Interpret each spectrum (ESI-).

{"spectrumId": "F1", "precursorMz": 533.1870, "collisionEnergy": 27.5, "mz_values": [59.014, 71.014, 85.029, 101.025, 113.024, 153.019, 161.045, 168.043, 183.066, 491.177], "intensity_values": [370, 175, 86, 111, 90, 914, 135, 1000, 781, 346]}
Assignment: C23H33O14-; most likely C23H34O14 as [M-H]-. No structure assigned.
Peak assignments: 491.177 = C21H31O13-; 183.066 = C9H11O4-; 168.043 = C8H8O4-•; 161.045 = C6H9O5-; 153.019 = C7H5O4-; 113.024 = C5H5O3-; 101.025 = C4H5O3-; 85.029 = C4H5O2-; 71.014 = C3H3O2-; 59.014 = C2H3O2-

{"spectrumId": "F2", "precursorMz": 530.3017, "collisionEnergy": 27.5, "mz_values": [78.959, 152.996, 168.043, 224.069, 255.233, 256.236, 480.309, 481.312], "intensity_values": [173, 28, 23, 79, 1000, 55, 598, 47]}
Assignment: Probably LPC 16:0, C24H50NO7P, as [M+Cl]-.
Peak assignments: 480.309 = C23H47NO7P-; 255.233 = C16H31O2-

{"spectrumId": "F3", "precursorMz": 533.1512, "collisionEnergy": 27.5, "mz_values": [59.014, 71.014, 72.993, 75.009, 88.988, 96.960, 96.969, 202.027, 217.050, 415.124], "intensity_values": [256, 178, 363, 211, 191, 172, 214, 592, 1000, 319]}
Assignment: Tentative composition C22H29O15-.
Peak assignments: 217.050 = C12H9O4-; 202.027 = C11H6O4-•; 88.988 = C2HO4-; 75.009 = C2H3O3-; 72.993 = C2HO3-; 71.014 = C3H3O2-; 59.014 = C2H3O2-

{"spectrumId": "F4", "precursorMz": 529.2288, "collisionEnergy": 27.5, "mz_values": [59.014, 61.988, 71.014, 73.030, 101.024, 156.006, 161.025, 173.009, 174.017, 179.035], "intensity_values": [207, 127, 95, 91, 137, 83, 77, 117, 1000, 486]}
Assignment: Tentative composition C25H37O12-.
Peak assignments: 179.035 = C9H7O4-; 174.017 = C6H6O6-•; 173.009 = C6H5O6-; 161.025 = C9H5O3-; 101.024 = C4H5O3-; 73.030 = C3H5O2-; 71.014 = C3H3O2-; 59.014 = C2H3O2-

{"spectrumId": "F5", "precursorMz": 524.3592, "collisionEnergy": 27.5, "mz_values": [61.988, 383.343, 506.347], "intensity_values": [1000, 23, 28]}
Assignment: Tentative composition C29H50NO7-.

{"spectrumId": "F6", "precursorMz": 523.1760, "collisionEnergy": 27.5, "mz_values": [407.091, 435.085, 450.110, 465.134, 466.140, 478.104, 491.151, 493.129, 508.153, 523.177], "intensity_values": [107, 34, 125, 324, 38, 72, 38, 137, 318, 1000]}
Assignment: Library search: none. Formula: undetermined. Losses from the precursor: CH4O to 491.151.

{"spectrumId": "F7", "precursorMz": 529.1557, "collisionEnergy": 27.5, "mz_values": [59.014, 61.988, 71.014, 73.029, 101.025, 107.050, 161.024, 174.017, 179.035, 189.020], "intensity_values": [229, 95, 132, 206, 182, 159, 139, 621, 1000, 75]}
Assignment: Tentative composition C23H29O14-.
Peak assignments: 179.035 = C9H7O4-; 174.017 = C6H6O6-•; 161.024 = C9H5O3-; 107.050 = C7H7O-; 101.025 = C4H5O3-; 73.029 = C3H5O2-; 71.014 = C3H3O2-; 59.014 = C2H3O2-

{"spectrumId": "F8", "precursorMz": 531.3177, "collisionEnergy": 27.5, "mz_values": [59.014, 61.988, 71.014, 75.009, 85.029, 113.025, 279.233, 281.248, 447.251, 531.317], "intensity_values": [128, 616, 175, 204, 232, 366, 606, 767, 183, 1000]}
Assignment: Composition C27H47O10-; not identified further.
Peak assignments: 531.317 = C27H47O10- (precursor); 279.233 = C18H31O2-; 113.025 = C5H5O3-; 85.029 = C4H5O2-; 75.009 = C2H3O3-; 71.014 = C3H3O2-; 59.014 = C2H3O2-

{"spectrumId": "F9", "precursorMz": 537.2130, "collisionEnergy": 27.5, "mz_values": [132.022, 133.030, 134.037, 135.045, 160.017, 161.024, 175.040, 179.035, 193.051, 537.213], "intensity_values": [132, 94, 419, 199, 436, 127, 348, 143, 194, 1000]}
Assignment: [M-H]- of C30H34O9; a weak lead is Hanultarin, COc1cc(C=CC(=O)OCC(Cc2ccc(O)c(OC)c2)C(CO)Cc2ccc(O)c(OC)c2)ccc1O or something close to it. Likely class: Dibenzylbutane lignans.
Ranked candidates for C30H34O9 [M-H]-: Hanultarin, COc1cc(C=CC(=O)OCC(Cc2ccc(O)c(OC)c2)C(CO)Cc2ccc(O)c(OC)c2)ccc1O: 26%; other: 74%
Peak assignments: 537.213 = C30H33O9- (precursor); 193.051 = C10H9O4-; 179.035 = C9H7O4-; 175.040 = C10H7O3-; 161.024 = C9H5O3-; 135.045 = C8H7O2-; 134.037 = C8H6O2-•; 133.030 = C8H5O2-

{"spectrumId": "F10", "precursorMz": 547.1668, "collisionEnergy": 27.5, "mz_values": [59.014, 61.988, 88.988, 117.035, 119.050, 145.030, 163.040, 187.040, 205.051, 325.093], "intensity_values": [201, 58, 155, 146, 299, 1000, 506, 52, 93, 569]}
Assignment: [M+CH3COO]- of C21H28O13; a weak lead is O=C(C=Cc1ccc(O)cc1)OCC1OC(O)C(OC2OC(CO)C(O)C(O)C2O)C(O)C1O or something close to it.
Ranked candidates for C21H28O13 [M+CH3COO]-: O=C(C=Cc1ccc(O)cc1)OCC1OC(OC2(CO)OC(CO)C(O)C2O)C(O)C(O)C1O: 6%; O=C(C=Cc1ccc(O)cc1)OCC1OC(O)C(OC2OC(CO)C(O)C(O)C2O)C(O)C1O: 6%; other: 88%
Peak assignments: 325.093 = C15H17O8-; 205.051 = C11H9O4-; 187.040 = C11H7O3-; 163.040 = C9H7O3-; 145.030 = C9H5O2-; 119.050 = C8H7O-; 117.035 = C8H5O-; 88.988 = C2HO4-; 59.014 = C2H3O2-

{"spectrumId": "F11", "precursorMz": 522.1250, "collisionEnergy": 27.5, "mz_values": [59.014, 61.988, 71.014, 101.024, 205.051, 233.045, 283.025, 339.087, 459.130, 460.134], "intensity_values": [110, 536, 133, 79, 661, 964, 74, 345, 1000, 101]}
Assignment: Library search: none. Formula: undetermined. Low-mass fragments fit 101.024 C4H5O3-, 71.014 C3H3O2-, 59.014 C2H3O2-.

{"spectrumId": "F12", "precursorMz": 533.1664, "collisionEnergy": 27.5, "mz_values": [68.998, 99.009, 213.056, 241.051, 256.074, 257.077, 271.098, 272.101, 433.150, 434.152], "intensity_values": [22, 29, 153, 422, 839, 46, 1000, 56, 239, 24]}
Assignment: Tentative composition C26H29O12-.
Peak assignments: 271.098 = C16H15O4-; 256.074 = C15H12O4-•; 241.051 = C14H9O4-; 213.056 = C13H9O3-

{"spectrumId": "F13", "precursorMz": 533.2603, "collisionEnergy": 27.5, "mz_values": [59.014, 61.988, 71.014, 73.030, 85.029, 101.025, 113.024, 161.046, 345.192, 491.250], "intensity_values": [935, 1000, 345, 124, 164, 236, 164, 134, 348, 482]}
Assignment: Composition C25H41O12-; not identified further.
Peak assignments: 491.250 = C23H39O11-; 161.046 = C6H9O5-; 113.024 = C5H5O3-; 101.025 = C4H5O3-; 85.029 = C4H5O2-; 73.030 = C3H5O2-; 71.014 = C3H3O2-; 59.014 = C2H3O2-

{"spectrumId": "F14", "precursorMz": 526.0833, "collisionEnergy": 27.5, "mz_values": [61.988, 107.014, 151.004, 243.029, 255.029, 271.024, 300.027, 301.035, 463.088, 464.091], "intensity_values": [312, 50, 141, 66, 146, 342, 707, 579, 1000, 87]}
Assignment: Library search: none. Formula: undetermined.

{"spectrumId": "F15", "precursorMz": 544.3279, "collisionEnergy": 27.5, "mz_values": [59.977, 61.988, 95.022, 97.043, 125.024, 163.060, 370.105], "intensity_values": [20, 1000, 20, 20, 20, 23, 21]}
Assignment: Tentative composition C31H46NO7-.

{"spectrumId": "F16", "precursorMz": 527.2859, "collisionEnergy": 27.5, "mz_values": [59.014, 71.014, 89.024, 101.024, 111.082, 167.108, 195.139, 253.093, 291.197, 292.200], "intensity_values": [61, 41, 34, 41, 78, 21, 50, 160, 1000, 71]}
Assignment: C27H43O10-; most likely C27H44O10 as [M-H]-. No structure assigned. Likely class: Fatty Acyls.
Peak assignments: 291.197 = C18H27O3-; 253.093 = C9H17O8-; 195.139 = C12H19O2-; 111.082 = C7H11O-; 101.024 = C4H5O3-; 71.014 = C3H3O2-; 59.014 = C2H3O2-

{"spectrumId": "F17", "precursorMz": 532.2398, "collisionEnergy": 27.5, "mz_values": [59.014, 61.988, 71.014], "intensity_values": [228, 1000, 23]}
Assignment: Tentative composition C24H38NO12-.
Peak assignments: 59.014 = C2H3O2-

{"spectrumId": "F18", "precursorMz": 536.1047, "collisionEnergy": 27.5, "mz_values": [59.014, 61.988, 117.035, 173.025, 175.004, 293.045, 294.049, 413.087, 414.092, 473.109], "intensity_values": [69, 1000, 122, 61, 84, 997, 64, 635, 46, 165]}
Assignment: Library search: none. Formula: undetermined. Low-mass fragments fit 117.035 C8H5O-, 59.014 C2H3O2-.

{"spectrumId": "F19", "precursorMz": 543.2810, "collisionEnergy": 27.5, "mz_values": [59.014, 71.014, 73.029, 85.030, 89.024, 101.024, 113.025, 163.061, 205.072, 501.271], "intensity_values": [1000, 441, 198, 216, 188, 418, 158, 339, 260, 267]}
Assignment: Tentative composition C27H43O11-.
Peak assignments: 501.271 = C25H41O10-; 205.072 = C8H13O6-; 163.061 = C6H11O5-; 113.025 = C5H5O3-; 101.024 = C4H5O3-; 89.024 = C3H5O3-; 85.030 = C4H5O2-; 73.029 = C3H5O2-; 71.014 = C3H3O2-; 59.014 = C2H3O2-

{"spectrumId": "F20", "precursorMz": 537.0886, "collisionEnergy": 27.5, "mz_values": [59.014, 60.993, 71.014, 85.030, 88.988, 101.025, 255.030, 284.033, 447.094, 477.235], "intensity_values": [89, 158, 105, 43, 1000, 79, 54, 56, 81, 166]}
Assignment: Tentative composition C23H21O15-.
Peak assignments: 447.094 = C21H19O11-; 101.025 = C4H5O3-; 88.988 = C2HO4-; 85.030 = C4H5O2-; 71.014 = C3H3O2-; 60.993 = CHO3-; 59.014 = C2H3O2-

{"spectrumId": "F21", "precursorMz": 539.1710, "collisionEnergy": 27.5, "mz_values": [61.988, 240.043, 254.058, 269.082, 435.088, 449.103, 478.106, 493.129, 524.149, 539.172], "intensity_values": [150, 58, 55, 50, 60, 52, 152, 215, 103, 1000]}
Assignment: Tentative composition C32H27O8-.
Peak assignments: 539.172 = C32H27O8- (precursor); 524.149 = C31H24O8-•; 493.129 = C30H21O7-; 478.106 = C29H18O7-•; 435.088 = C27H15O6-; 269.082 = C16H13O4-; 254.058 = C15H10O4-•; 240.043 = C14H8O4-•

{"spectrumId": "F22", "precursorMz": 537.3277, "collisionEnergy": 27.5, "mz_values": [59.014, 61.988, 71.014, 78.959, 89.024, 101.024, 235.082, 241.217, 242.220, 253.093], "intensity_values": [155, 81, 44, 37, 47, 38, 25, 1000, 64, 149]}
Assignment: Tentative composition C26H49O11-.
Ranked candidates for C26H50O11 [M-H]-: CCCCCCCCCCCCCCOC1OC(CO)C(OC2OC(CO)C(O)C(O)C2O)C(O)C1O: 16%; other: 84%
Peak assignments: 253.093 = C9H17O8-; 241.217 = C15H29O2-; 89.024 = C3H5O3-; 71.014 = C3H3O2-; 59.014 = C2H3O2-

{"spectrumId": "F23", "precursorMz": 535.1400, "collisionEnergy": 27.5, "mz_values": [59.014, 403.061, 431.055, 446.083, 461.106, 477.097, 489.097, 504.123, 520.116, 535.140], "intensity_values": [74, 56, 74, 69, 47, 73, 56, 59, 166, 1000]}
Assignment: Tentative composition C32H23O8-.

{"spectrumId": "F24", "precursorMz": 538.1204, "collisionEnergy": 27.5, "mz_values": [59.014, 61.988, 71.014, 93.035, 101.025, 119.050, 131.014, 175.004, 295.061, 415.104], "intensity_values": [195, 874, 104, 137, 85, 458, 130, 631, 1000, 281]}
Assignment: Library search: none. Formula: undetermined. Low-mass fragments fit 101.025 C4H5O3-, 93.035 C6H5O-, 71.014 C3H3O2-, 59.014 C2H3O2-.

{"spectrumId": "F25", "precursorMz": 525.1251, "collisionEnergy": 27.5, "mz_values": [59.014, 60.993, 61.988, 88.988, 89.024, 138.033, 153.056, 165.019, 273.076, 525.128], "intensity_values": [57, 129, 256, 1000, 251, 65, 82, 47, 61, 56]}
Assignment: Tentative composition C23H25O14-.
Peak assignments: 525.128 = C23H25O14- (precursor); 153.056 = C8H9O3-; 89.024 = C3H5O3-; 88.988 = C2HO4-; 60.993 = CHO3-; 59.014 = C2H3O2-

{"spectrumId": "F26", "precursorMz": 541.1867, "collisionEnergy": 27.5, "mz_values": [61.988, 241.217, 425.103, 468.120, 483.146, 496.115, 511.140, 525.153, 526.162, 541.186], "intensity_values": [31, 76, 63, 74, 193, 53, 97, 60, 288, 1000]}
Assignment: Composition C32H29O8-; not identified further.

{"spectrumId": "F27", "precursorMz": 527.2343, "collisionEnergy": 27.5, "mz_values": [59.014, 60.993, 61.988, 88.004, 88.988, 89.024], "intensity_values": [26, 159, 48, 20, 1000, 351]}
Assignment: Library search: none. Tentative formulas, best first: C27H35N4O5S- (score 0.10, explains 83%). Low-mass fragments fit 89.024 C3H5O3-. Possible markers: 89.024 (lactate).

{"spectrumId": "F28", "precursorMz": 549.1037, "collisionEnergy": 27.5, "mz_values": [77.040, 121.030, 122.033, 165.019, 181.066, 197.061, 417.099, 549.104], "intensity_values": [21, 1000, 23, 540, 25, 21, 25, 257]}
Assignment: [M-H]- of C28H22O12; a weak lead is O=C(O)c1ccc(C(=O)OCCOC(=O)c2ccc(C(=O)OCCOC(=O)c3ccc(C(=O)O)cc3)cc2)cc1 or something close to it.
Ranked candidates for C28H22O12 [M-H]-: O=C(O)c1ccc(C(=O)OCCOC(=O)c2ccc(C(=O)OCCOC(=O)c3ccc(C(=O)O)cc3)cc2)cc1: 38%; other: 62%
Peak assignments: 549.104 = C28H21O12- (precursor); 165.019 = C8H5O4-; 121.030 = C7H5O2-

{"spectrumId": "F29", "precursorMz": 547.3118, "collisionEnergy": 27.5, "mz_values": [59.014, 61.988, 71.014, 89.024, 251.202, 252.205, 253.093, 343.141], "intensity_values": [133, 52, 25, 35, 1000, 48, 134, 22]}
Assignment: Tentative composition C27H47O11-.
Peak assignments: 253.093 = C9H17O8-; 251.202 = C16H27O2-; 59.014 = C2H3O2-

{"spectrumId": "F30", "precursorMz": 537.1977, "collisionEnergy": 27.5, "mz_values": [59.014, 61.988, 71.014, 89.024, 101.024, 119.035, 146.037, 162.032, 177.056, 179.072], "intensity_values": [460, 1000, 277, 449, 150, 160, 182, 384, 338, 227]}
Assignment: Composition C26H33O12-; not identified further.
Peak assignments: 179.072 = C10H11O3-; 177.056 = C10H9O3-; 162.032 = C9H6O3-•; 146.037 = C9H6O2-•; 119.035 = C4H7O4-; 101.024 = C4H5O3-; 89.024 = C3H5O3-; 71.014 = C3H3O2-; 59.014 = C2H3O2-

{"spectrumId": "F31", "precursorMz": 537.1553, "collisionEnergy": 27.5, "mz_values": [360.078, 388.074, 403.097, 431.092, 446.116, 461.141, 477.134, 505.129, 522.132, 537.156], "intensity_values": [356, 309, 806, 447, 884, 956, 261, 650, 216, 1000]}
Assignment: Tentative composition C32H25O8-.
Peak assignments: 537.156 = C32H25O8- (precursor); 522.132 = C31H22O8-•; 505.129 = C31H21O7-; 461.141 = C30H21O5-; 446.116 = C29H18O5-•; 403.097 = C27H15O4-

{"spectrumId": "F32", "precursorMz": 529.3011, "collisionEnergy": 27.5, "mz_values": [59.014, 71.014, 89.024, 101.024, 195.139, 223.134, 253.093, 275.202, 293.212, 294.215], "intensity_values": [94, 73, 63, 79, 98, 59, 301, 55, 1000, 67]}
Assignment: A weak lead: MGMG 18:3;O, C27H46O10, [M-H]-.
Peak assignments: 293.212 = C18H29O3-; 275.202 = C18H27O2-; 253.093 = C9H17O8-; 223.134 = C13H19O3-; 195.139 = C12H19O2-; 101.024 = C4H5O3-; 89.024 = C3H5O3-; 71.014 = C3H3O2-; 59.014 = C2H3O2-

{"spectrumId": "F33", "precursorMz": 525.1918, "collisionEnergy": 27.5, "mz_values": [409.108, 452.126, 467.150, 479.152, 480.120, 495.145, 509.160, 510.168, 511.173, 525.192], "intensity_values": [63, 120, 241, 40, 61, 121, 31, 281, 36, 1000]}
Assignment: Composition C32H29O7-; not identified further.
Peak assignments: 525.192 = C32H29O7- (precursor); 509.160 = C31H25O7-; 479.152 = C30H23O6-; 467.150 = C29H23O6-; 452.126 = C28H20O6-•; 409.108 = C26H17O5-

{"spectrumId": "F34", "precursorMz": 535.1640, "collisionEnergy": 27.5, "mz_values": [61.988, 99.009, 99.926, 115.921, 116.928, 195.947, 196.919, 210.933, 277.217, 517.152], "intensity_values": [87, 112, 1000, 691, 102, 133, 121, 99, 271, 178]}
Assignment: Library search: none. Formula: undetermined. Low-mass fragments fit 99.009 C4H3O3-.

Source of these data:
Study organism: Arundina graminifolia
Acquired on: Q Exactive
Dataset: Reference metabolome of Arundina graminifolia, several tissues, redundant spectra removed
